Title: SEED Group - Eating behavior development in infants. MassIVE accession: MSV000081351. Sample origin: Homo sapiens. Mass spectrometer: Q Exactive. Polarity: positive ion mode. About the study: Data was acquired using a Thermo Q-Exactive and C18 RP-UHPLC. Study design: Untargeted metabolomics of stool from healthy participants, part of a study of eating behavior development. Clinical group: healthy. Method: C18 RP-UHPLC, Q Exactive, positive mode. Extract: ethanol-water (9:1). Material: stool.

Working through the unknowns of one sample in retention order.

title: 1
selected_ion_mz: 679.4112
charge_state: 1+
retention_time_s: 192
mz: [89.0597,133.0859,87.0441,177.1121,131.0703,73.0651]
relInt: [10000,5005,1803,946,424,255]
[M+H]+ of C30H62O16, probably HO-PEG15-OH, OCCOCCOCCOCCOCCOCCOCCOCCOCCOCCOCCOCCOCCOCCOCCO. Likely class: Organooxygen compounds. (p = 0.86).
Annotated peaks: 177.1121 = C8H17O4+ from *CCOCCOCCOCCO; 131.0703 = C6H11O3+; 89.0597 = C4H9O2+ from *CCOCCO; 87.0441 = C4H7O2+
Structure candidates for C30H62O16 [M+H]+, most likely first: HO-PEG15-OH, OCCOCCOCCOCCOCCOCCOCCOCCOCCOCCOCCOCCOCCOCCOCCO, p=0.86; none of these, p=0.14

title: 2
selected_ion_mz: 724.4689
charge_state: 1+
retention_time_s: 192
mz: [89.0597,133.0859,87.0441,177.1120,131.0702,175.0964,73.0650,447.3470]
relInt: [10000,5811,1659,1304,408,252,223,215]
Best ion formula, uncertain: C32H70NO16+. (p = 0.59).
Annotated peaks: 177.1120 = C8H17O4+; 131.0702 = C6H11O3+; 89.0597 = C4H9O2+; 87.0441 = C4H7O2+
Structure candidates for C32H66O16 [M+NH4]+, most likely first: OCCOCCOCCOCCOCCOCCOCCOCCCCOCCOCCOCCOCCOCCOCCOCCO (in silico), p=0.11; CCOCCOCCOCCOCCOCCOCCOCCOCCOCCOCCOCCOCCOCCOCCOCCO, p=0.04; none of these, p=0.85

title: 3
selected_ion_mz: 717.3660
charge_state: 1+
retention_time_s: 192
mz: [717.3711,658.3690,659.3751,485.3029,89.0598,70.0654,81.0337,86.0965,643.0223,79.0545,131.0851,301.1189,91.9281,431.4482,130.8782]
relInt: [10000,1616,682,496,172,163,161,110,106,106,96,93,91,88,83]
Small ions: 131.0851 C10H11+, 89.0598 C4H9O2+, 86.0965 C5H12N+, 81.0337 C5H5O+, 79.0545 C6H7+, 70.0654 C4H8N+. Formula: undetermined. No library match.

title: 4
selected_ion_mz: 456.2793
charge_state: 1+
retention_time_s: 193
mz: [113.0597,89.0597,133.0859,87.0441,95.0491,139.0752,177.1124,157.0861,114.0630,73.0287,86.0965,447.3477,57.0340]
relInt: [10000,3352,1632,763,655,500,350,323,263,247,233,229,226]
Tentatively C=C(C)C(=O)OCCOCCOCCOCCOCCOCCOCCOCCO (C20H38O10, [M+NH4]+). (p = 0.64).
Annotated peaks: 139.0752 = C8H11O2+; 113.0597 = C6H9O2+; 95.0491 = C6H7O+; 89.0597 = C4H9O2+; 87.0441 = C4H7O2+
Structure candidates for C20H38O10 [M+NH4]+, most likely first: C=C(C)C(=O)OCCOCCOCCOCCOCCOCCOCCOCCO, p=0.64; C#COCCOCCOCCOCCOCCOCCOCCOCCOCCO, p=0.04; none of these, p=0.32

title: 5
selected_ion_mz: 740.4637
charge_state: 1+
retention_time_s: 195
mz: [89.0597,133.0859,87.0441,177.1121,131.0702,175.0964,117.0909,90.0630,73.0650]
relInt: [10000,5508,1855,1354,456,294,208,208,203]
[M+NH4]+ of C32H66O17, probably HO-PEG16-OH, OCCOCCOCCOCCOCCOCCOCCOCCOCCOCCOCCOCCOCCOCCOCCOCCO. Likely class: Organooxygen compounds. (p = 0.84).
Annotated peaks: 177.1121 = C8H17O4+ from *CCOCCOCCOCCO; 131.0702 = C6H11O3+; 89.0597 = C4H9O2+ from *CCOCCO; 87.0441 = C4H7O2+
Structure candidates for C32H66O17 [M+NH4]+, most likely first: HO-PEG16-OH, OCCOCCOCCOCCOCCOCCOCCOCCOCCOCCOCCOCCOCCOCCOCCOCCO, p=0.84; none of these, p=0.16

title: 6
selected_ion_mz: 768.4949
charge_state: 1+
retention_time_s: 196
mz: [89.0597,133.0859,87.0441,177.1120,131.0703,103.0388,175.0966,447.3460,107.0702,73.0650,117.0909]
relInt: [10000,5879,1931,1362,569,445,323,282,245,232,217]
Ion C34H74NO17+, likely [M+NH4]+ of C34H70O17; structure open. Likely class: Organooxygen compounds. (p = 0.90).
Annotated peaks: 177.1120 = C8H17O4+; 131.0703 = C6H11O3+; 103.0388 = C4H7O3+; 89.0597 = C4H9O2+; 87.0441 = C4H7O2+
Structure candidates for C34H70O17 [M+NH4]+, most likely first: CCC(CO)(COCCOCCOCCOCCOCCOCCOCCO)COCCOCCOCCOCCOCCOCCOCCO (in silico), p=0.07; CCC(COCCOCCOCCOCCO)(COCCOCCOCCOCCOCCO)COCCOCCOCCOCCOCCO (in silico), p=0.04; none of these, p=0.89

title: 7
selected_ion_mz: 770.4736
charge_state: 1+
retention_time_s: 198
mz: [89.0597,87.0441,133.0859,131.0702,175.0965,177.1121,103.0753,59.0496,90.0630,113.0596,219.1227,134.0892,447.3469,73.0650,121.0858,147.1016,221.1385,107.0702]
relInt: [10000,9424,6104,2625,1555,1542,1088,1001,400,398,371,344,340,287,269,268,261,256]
Best ion formula, uncertain: C33H72NO18+. (p = 0.62).
Annotated peaks: 177.1121 = C8H17O4+; 175.0965 = C8H15O4+; 131.0702 = C6H11O3+; 103.0753 = C5H11O2+; 89.0597 = C4H9O2+; 87.0441 = C4H7O2+; 59.0496 = C3H7O+

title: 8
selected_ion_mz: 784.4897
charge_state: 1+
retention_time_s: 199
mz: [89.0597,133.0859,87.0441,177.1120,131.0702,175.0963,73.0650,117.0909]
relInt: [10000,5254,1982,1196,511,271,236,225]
[M+NH4]+ of C34H70O18, probably HO-PEG17-OH, OCCOCCOCCOCCOCCOCCOCCOCCOCCOCCOCCOCCOCCOCCOCCOCCOCCO. Likely class: Organooxygen compounds. (p = 0.87).
Annotated peaks: 177.1120 = C8H17O4+ from *CCOCCOCCOCCO; 131.0702 = C6H11O3+; 89.0597 = C4H9O2+ from *CCOCCO; 87.0441 = C4H7O2+
Structure candidates for C34H70O18 [M+NH4]+, most likely first: HO-PEG17-OH, OCCOCCOCCOCCOCCOCCOCCOCCOCCOCCOCCOCCOCCOCCOCCOCCOCCO, p=0.87; none of these, p=0.13

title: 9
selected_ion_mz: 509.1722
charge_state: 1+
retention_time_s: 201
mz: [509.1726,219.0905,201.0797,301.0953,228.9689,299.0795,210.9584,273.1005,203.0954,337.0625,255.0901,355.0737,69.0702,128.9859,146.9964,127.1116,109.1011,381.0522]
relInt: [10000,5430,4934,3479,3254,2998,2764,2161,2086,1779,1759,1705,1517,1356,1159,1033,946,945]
Reads as metal adduct ion. (p = 0.55)

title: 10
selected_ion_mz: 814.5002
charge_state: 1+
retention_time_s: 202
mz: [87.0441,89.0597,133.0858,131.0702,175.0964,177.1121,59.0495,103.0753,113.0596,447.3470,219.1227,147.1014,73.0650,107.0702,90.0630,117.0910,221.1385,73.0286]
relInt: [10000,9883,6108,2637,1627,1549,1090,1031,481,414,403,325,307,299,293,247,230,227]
Ion C35H76NO19+, likely [M+NH4]+ of C35H72O19; structure open. A better scan would help confirm this. (p = 0.84).
Annotated peaks: 447.3470 = C28H47O4+; 219.1227 = C10H19O5+; 177.1121 = C8H17O4+; 175.0964 = C8H15O4+; 131.0702 = C6H11O3+; 113.0596 = C6H9O2+; 103.0753 = C5H11O2+; 89.0597 = C4H9O2+; 87.0441 = C4H7O2+; 59.0495 = C3H7O+
Structure candidates for C35H72O19 [M+NH4]+, most likely first: OCCOCCOCCOCCOCCOCCOCCOCCOCCOCCOCCOCCOCCOCCOCCOCCOCC(O)CO (in silico), p=0.06; OCCOCCOCCOCCOCC(COCCOCCOCCO)(COCCOCCOCCOCCO)COCCOCCOCCOCCO, p=0.04; none of these, p=0.90

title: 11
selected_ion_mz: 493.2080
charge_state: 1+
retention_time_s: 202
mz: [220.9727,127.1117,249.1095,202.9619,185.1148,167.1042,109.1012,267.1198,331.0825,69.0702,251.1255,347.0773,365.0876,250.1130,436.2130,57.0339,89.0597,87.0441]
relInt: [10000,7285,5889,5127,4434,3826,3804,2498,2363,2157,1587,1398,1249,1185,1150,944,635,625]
Ion C20H38NaO10S+, likely [M+Na]+ of C20H38O10S; structure open. (p = 0.72).
Annotated peaks: 365.0876 = C12H22NaO9S+; 347.0773 = C12H20NaO8S+; 331.0825 = C12H20NaO7S+; 251.1255 = C12H20NaO4+; 220.9727 = C4H6NaO7S+; 202.9619 = C4H4NaO6S+; 185.1148 = C8H18NaO3+; 167.1042 = C8H16NaO2+; 127.1117 = C8H15O+; 109.1012 = C8H13+; 89.0597 = C4H9O2+; 87.0441 = C4H7O2+; 69.0702 = C5H9+; 57.0339 = C3H5O+

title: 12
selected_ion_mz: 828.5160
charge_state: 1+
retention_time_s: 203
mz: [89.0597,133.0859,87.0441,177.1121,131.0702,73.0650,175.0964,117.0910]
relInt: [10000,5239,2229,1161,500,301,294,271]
[M+NH4]+ of C36H74O19, probably OCCOCCOCCOCCOCCOCCOCCOCCOCCOCCOCCOCCOCCOCCOCCOCCOCCOCCO. Likely class: Organooxygen compounds. (p = 0.70).
Annotated peaks: 177.1121 = C8H17O4+ from *CCOCCOCCOCCO; 131.0702 = C6H11O3+; 89.0597 = C4H9O2+ from *CCOCCO; 87.0441 = C4H7O2+
Structure candidates for C36H74O19 [M+NH4]+, most likely first: OCCOCCOCCOCCOCCOCCOCCOCCOCCOCCOCCOCCOCCOCCOCCOCCOCCOCCO, p=0.70; none of these, p=0.30

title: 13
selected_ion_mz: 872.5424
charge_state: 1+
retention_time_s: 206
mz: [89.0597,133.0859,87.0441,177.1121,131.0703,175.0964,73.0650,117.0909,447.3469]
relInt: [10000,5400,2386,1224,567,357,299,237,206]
[M+NH4]+ of C38H78O20, probably OCCOCCOCCOCCOCCOCCOCCOCCOCCOCCOCCOCCOCCOCCOCCOCCOCCOCCOCCO. Likely class: Organooxygen compounds. (p = 0.73).
Annotated peaks: 177.1121 = C8H17O4+ from *CCOCCOCCOCCO; 131.0703 = C6H11O3+; 89.0597 = C4H9O2+ from *CCOCCO; 87.0441 = C4H7O2+
Structure candidates for C38H78O20 [M+NH4]+, most likely first: OCCOCCOCCOCCOCCOCCOCCOCCOCCOCCOCCOCCOCCOCCOCCOCCOCCOCCOCCO, p=0.73; none of these, p=0.27

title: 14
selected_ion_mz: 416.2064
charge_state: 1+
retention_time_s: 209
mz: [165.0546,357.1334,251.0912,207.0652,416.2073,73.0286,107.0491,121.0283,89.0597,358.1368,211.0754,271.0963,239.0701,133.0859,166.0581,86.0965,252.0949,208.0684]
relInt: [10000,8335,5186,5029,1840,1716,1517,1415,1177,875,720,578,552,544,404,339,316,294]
Best ion formula, uncertain: C23H30NO6+. (p = 0.55).
Annotated peaks: 416.2073 = C23H30NO6+ (precursor); 357.1334 = C20H21O6+; 271.0963 = C16H15O4+; 251.0912 = C13H15O5+; 239.0701 = C15H11O3+; 211.0754 = C14H11O2+; 207.0652 = C11H11O4+; 165.0546 = C9H9O3+; 121.0283 = C7H5O2+; 107.0491 = C7H7O+; 73.0286 = C3H5O2+

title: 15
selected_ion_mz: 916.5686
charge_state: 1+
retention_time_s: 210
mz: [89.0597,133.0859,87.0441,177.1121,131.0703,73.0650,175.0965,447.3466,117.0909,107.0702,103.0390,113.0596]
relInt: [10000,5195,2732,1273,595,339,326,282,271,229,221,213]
[M+NH4]+ of C40H82O21, probably OCCOCCOCCOCCOCCOCCOCCOCCOCCOCCOCCOCCOCCOCCOCCOCCOCCOCCOCCOCCO. (p = 0.77).
Annotated peaks: 177.1121 = C8H17O4+ from *CCOCCOCCOCCO; 131.0703 = C6H11O3+; 89.0597 = C4H9O2+ from *CCOCCO; 87.0441 = C4H7O2+
Structure candidates for C40H82O21 [M+NH4]+, most likely first: OCCOCCOCCOCCOCCOCCOCCOCCOCCOCCOCCOCCOCCOCCOCCOCCOCCOCCOCCOCCO, p=0.77; none of these, p=0.23

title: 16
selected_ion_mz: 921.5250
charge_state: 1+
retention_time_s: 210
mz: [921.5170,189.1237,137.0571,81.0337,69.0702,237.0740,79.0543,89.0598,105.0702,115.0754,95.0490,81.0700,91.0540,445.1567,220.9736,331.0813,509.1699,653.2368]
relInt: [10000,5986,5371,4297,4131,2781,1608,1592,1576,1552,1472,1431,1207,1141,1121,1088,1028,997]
Small ions: 115.0754 C6H11O2+, 105.0702 C8H9+, 95.0490 C6H7O+, 91.0540 C7H7+, 89.0598 C4H9O2+, 81.0700 C6H9+, 81.0337 C5H5O+, 79.0543 C6H7+, 69.0702 C5H9+. Formula: undetermined. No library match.

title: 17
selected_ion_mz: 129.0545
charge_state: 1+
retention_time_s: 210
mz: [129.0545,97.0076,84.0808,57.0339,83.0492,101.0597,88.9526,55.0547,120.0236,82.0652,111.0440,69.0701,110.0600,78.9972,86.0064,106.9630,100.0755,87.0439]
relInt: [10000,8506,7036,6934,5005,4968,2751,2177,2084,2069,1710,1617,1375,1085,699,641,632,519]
Precursor loses H2O to 111.0440, CO to 101.0597, CH2O2 to 83.0492, C2H2O3 to 55.0547. Small ions: 111.0440 C6H7O2+, 101.0597 C5H9O2+, 87.0439 C4H7O2+, 83.0492 C5H7O+, 69.0701 C5H9+, 57.0339 C3H5O+, 55.0547 C4H7+. Formula: undetermined. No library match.

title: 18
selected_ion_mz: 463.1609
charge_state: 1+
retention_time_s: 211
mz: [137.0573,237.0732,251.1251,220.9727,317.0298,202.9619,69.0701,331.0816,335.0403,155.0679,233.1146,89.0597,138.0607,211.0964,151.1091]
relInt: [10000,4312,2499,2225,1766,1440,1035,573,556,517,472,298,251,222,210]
Small ions: 69.0701 C5H9+. Formula candidates: C18H32NaO10S+ (93% of fragment height). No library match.

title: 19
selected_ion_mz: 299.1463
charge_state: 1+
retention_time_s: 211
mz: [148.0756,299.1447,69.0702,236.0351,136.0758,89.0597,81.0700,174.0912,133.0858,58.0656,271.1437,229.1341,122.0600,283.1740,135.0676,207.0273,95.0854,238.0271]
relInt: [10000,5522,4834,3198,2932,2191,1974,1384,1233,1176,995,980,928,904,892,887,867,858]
Small ions: 136.0758 C8H10NO+, 122.0600 C7H8NO+, 95.0854 C7H11+, 89.0597 C4H9O2+, 81.0700 C6H9+, 69.0702 C5H9+, 58.0656 C3H8N+. Formula: undetermined. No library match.

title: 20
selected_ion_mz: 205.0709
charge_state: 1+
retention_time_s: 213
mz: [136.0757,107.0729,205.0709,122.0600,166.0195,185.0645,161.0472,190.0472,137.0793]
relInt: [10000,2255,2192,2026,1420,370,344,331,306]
Small ions: 136.0757 C8H10NO+, 122.0600 C7H8NO+. Formula: undetermined. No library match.

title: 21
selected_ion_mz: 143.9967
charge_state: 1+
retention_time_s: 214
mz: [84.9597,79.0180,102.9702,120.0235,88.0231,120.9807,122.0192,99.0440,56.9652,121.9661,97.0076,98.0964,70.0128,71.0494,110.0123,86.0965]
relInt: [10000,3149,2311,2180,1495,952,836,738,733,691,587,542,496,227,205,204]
Reads as inorganic or metal-containing ion. A better scan would help confirm this. (p = 0.78)

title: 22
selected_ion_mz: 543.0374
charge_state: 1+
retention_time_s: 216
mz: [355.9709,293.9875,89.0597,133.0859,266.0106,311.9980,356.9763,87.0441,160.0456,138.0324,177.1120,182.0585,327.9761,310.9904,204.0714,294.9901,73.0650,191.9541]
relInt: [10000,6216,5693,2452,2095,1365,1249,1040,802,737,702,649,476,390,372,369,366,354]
Reads as inorganic or metal-containing ion. (p = 0.80)

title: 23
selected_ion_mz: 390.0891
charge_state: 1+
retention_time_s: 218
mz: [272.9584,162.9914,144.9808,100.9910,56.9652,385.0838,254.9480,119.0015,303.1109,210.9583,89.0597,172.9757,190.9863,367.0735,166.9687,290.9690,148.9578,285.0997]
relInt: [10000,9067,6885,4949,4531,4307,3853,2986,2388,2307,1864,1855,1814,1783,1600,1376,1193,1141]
Reads as calcium adduct ion (CaC14H24NO7S+). (p = 0.52)

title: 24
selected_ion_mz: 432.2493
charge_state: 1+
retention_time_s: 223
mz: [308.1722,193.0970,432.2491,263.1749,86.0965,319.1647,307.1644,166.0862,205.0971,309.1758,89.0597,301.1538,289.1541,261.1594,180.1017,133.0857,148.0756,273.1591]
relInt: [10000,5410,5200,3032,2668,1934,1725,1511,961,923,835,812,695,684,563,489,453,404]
Formula candidates: C23H34N3O5+ (96% of fragment height). Top candidate: [M+H]+ of C23H33N3O5. If C23H34N3O5+: peaks explained: 319.1647 C17H23N2O4+, 307.1644 C16H23N2O4+, 301.1538 C17H21N2O3+, 289.1541 C16H21N2O3+, 273.1591 C16H21N2O2+, 263.1749 C15H23N2O2+, 261.1594 C15H21N2O2+, 205.0971 C11H13N2O2+, 193.0970 C10H13N2O2+, 180.1017 C10H14NO2+, 166.0862 C9H12NO2+, 148.0756 C9H10NO+, 86.0965 C5H12N+. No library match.

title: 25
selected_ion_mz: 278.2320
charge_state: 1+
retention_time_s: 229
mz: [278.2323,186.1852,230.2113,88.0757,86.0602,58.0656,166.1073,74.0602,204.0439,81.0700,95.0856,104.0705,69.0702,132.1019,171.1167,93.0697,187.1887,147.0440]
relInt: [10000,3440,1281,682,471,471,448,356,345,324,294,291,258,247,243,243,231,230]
Ion C14H32NO4+, likely [M+H]+ of C14H31NO4; structure open. Likely class: Organonitrogen compounds. (p = 0.88).
Annotated peaks: 278.2323 = C14H32NO4+ (precursor); 230.2113 = C13H28NO2+; 186.1852 = C11H24NO+; 166.1073 = C6H16NO4+; 132.1019 = C6H14NO2+; 104.0705 = C4H10NO2+; 95.0856 = C7H11+; 93.0697 = C7H9+; 88.0757 = C4H10NO+; 86.0602 = C4H8NO+; 81.0700 = C6H9+; 74.0602 = C3H8NO+; 69.0702 = C5H9+; 58.0656 = C3H8N+
Structure candidates for C14H31NO4 [M+H]+, most likely first: CCCCCCCC[N+]([O-])(CCO)CCOCCO (in silico), p=0.18; 3-[2,3-dihydroxypropyl(octyl)amino]propane-1,2-diol, CCCCCCCCN(CC(O)CO)CC(O)CO, p=0.04; none of these, p=0.78
